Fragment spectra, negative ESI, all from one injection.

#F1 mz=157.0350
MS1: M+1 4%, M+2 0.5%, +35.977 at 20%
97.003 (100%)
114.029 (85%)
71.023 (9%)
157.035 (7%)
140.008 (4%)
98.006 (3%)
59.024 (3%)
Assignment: Ion formula probably C4H5N4O3-. The call may need more than this one scan. Some main peaks are unassigned, so the spectrum may be mixed. Eluted at 405 s. Collision energy 35.

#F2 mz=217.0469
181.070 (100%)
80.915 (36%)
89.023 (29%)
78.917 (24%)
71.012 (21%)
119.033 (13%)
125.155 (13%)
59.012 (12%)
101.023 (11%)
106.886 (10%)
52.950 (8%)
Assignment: Tentatively Mannitol, OCC(O)C(O)C(O)C(O)CO or a related isomer (C6H14O6, [M+Cl]-). Some main peaks are unassigned, so the spectrum may be mixed. The spectrum may be mixed. Eluted at 408 s. Collision energy 35.

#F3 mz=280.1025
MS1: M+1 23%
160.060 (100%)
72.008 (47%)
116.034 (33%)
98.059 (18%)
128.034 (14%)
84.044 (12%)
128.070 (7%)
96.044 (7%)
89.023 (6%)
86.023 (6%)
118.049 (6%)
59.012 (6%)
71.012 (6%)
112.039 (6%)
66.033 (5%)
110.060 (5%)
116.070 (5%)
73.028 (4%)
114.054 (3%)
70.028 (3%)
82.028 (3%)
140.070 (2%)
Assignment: Likely formula C10H19NO8 ([M-H]-, ion C10H18NO8-). Eluted at 411 s. Collision energy 35.

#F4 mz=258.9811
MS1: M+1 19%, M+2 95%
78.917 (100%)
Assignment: Likely inorganic or metal-containing ion. A better scan would help confirm this. Eluted at 414 s. Collision energy 35.

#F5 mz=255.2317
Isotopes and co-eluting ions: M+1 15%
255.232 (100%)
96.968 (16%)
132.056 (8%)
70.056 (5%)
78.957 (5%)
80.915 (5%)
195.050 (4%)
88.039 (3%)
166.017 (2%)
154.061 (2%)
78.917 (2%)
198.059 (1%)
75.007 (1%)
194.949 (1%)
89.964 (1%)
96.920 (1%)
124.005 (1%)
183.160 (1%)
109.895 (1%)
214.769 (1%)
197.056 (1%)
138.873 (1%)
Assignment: Composition C16H31O2-; not identified further. Eluted at 420 s. Collision energy 35.

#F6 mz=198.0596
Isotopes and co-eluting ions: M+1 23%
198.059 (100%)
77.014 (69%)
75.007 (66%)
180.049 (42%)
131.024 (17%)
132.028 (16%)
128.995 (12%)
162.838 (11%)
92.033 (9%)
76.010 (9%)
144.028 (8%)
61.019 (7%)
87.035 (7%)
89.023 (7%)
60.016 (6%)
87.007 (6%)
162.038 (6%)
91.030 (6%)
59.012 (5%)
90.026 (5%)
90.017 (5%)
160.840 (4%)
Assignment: Losses from the precursor: H2O to 180.049, 3 H2O to 144.028. Eluted at 426 s. Collision energy 35.

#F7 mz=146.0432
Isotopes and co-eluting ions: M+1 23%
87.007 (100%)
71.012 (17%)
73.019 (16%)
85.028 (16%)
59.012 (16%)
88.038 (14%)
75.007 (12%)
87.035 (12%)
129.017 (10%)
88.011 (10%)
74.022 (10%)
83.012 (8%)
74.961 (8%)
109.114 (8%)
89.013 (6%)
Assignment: Losses from the precursor: NH3 to 129.017, C2H5NO2 to 71.012. Eluted at 426 s. Collision energy 35.

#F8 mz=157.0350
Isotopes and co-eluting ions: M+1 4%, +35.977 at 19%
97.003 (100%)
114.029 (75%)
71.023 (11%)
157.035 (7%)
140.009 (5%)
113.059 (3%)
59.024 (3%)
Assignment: Ion formula probably C4H5N4O3-. The call may need more than this one scan. Some main peaks are unassigned, so the spectrum may be mixed. Eluted at 432 s. Collision energy 35.

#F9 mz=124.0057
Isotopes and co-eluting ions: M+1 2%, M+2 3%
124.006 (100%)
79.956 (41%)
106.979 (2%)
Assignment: Likely inorganic or metal-containing ion. Eluted at 432 s. Collision energy 35.

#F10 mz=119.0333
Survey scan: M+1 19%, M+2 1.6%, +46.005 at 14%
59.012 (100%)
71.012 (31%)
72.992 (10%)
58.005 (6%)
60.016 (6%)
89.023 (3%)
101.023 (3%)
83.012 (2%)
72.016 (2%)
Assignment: Possibly a dimer of the ion at 59.012. Losses from the precursor: C2H6O to 72.992, C2H4O2 to 59.012. Eluted at 438 s. Collision energy 35.

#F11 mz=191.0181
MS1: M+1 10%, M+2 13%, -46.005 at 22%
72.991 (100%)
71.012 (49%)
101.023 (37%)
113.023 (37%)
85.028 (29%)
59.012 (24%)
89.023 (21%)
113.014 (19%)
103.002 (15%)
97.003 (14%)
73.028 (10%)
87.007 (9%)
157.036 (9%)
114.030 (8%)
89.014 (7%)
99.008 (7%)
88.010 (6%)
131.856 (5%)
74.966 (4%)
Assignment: Ion formula probably C6H7O7-. Some main peaks are unassigned, so the spectrum may be mixed. Eluted at 438 s. Collision energy 35.

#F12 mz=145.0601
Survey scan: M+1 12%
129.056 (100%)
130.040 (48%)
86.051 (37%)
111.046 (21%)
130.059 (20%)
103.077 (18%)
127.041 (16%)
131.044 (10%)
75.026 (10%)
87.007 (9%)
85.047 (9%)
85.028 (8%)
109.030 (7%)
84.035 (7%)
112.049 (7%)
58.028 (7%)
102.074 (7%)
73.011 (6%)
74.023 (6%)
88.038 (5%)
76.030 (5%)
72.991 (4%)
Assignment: Unknown. Eluted at 444 s. Collision energy 40.

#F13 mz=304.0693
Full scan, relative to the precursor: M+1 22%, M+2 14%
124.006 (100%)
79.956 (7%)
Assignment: Ion formula probably C8H18NO9S-. This ion alone may not settle the call. Some main peaks are unassigned, so the spectrum may be mixed. Eluted at 444 s. Collision energy 35.

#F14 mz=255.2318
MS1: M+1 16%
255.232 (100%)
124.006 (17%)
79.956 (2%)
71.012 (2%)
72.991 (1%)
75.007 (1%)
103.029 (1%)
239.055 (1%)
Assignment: Likely formula C16H32O2 ([M-H]-, ion C16H31O2-). Eluted at 453 s. Collision energy 35.

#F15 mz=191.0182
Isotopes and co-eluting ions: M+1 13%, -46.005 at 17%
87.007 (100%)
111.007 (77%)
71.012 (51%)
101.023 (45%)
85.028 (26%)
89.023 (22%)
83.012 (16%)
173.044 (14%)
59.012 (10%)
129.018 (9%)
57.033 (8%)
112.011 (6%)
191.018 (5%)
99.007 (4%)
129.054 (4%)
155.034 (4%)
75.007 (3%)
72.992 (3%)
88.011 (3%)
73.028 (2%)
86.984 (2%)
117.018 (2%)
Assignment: Composition C6H7O7-; not identified further. Some main peaks are unassigned, so the spectrum may be mixed. Eluted at 462 s. Collision energy 35.

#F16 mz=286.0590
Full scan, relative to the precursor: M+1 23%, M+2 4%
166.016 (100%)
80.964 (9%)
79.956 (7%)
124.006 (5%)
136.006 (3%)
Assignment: Likely formula C8H17NO8S ([M-H]-, ion C8H16NO8S-). Eluted at 462 s. Collision energy 35.

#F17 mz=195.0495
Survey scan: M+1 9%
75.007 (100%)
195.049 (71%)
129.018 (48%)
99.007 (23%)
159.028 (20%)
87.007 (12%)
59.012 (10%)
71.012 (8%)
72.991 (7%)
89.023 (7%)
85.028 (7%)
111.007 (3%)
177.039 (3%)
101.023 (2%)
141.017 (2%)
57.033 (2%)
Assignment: Composition C6H11O7-; not identified further. A better scan would help confirm this. Some main peaks are unassigned, so the spectrum may be mixed. Eluted at 465 s. Collision energy 35.

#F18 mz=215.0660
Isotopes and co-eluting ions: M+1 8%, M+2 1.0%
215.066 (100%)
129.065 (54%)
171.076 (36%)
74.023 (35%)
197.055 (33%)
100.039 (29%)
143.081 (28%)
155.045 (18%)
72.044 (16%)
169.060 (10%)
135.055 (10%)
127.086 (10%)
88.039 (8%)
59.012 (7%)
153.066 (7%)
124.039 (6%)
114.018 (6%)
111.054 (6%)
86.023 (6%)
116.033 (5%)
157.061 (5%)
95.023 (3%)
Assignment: Losses from the precursor: H2O to 197.055, CO2 to 171.076, C2H4O2 to 155.045, C3H2O3 to 129.065. Eluted at 465 s. Collision energy 35.

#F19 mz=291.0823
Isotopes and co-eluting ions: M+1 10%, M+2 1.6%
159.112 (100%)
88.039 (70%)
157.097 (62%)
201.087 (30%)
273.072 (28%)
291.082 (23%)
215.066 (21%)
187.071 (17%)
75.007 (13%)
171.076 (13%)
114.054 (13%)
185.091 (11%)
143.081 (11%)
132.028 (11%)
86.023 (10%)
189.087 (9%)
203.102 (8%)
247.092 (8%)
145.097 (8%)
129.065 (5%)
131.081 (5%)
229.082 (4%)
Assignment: [M-H]- of C10H16N2O8: EDTA, O=C(O)CN(CCN(CC(=O)O)CC(=O)O)CC(=O)O. Eluted at 465 s. Collision energy 35.

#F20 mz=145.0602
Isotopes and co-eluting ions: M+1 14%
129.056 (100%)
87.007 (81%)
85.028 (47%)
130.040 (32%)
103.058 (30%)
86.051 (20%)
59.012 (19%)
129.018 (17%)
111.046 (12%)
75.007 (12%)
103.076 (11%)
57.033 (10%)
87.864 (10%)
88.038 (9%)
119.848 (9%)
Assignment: Composition C5H9N2O3-; not identified further. A better scan would help confirm this. Some main peaks are unassigned, so the spectrum may be mixed. Eluted at 467 s. Collision energy 40.

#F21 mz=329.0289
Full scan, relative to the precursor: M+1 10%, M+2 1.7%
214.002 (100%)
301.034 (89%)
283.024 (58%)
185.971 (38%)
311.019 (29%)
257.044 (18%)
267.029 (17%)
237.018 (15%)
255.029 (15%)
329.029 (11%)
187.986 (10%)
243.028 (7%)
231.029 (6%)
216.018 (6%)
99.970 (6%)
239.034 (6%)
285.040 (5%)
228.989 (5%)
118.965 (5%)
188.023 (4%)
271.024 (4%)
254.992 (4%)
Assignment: Ion formula probably C16H9O8-. The call may need more than this one scan. Eluted at 470 s. Collision energy 35.
Fragment ions: m/z 231.029 C12H7O5-; m/z 243.028 C13H7O5-; m/z 257.044 C14H9O5-; m/z 285.040 C15H9O6-; m/z 301.034 C15H9O7-; m/z 329.029 C16H9O8- precursor

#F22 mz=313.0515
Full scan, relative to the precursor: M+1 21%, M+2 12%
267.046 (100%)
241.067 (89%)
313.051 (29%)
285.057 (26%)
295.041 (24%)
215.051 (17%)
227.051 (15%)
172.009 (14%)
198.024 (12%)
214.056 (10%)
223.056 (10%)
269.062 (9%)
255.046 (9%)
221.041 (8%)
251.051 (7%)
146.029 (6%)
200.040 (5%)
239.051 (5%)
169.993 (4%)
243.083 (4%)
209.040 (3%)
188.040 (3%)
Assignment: Losses from the precursor: H2O to 295.041, CO to 285.057, CH2O2 to 267.046, C3H2O3 to 227.051. Eluted at 470 s. Collision energy 35.

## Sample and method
Sample origin: Mus musculus
Acquired on: Thermo Q Exactive Orbitrap
This injection: treatment: 13C-glucose infusion of dam for 3 hours; genotype: Akita diabetic dam; time: embryonic day 12; health: diabetic pregnancy (hyperglycemic); material: maternal serum; chromatography: HILIC; SeQuant ZIC-HILIC (150 x 2.1mm,5um)
Project: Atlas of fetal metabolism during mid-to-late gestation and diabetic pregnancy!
